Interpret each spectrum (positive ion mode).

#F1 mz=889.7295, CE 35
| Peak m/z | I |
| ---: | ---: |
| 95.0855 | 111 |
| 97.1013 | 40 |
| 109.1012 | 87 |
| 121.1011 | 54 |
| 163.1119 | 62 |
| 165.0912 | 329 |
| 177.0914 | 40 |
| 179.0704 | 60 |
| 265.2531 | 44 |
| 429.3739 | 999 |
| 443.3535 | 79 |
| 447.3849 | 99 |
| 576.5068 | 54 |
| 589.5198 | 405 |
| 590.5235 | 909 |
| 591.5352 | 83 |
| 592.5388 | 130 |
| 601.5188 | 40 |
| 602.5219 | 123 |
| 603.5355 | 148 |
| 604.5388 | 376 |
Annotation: By mass alone: 163.1119 C11H15O+, 121.1011 C9H13+, 109.1012 C8H13+, 95.0855 C7H11+. No formula scored well. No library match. The spectrum may be mixed. Elutes at 761 s.

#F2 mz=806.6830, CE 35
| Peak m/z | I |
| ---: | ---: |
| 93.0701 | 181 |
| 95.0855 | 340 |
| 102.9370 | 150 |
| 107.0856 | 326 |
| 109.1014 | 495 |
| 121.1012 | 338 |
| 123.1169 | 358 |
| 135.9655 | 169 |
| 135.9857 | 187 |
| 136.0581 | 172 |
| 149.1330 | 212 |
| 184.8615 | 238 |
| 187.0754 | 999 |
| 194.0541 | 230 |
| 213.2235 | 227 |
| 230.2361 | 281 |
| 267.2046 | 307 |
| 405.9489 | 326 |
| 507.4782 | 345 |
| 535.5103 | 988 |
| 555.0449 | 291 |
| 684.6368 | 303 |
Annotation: Ion formula probably C56H88NO2+. Another ion of the same compound would help confirm this. Elutes at 761 s.

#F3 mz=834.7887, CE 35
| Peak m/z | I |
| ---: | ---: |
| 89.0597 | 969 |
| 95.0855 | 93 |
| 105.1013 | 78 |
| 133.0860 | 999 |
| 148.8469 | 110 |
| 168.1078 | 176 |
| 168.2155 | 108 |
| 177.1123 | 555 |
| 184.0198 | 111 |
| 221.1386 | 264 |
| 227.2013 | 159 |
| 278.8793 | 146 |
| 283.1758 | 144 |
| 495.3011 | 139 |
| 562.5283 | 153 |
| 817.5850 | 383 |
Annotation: By mass alone: 95.0855 C7H11+, 89.0597 C4H9O2+. Possible markers: 89.0597 (polyethylene glycol unit). No formula scored well. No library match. The spectrum may be mixed. Elutes at 762 s.

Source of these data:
Source: Homo sapiens
Mass spectrometer: Obitrap ID-X Tribrid
Decomposition stage: Skeletonised
Method: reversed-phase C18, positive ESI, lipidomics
Time: 219 days post-mortem
Clinical group: deceased body donor
Material: tibial bone
Data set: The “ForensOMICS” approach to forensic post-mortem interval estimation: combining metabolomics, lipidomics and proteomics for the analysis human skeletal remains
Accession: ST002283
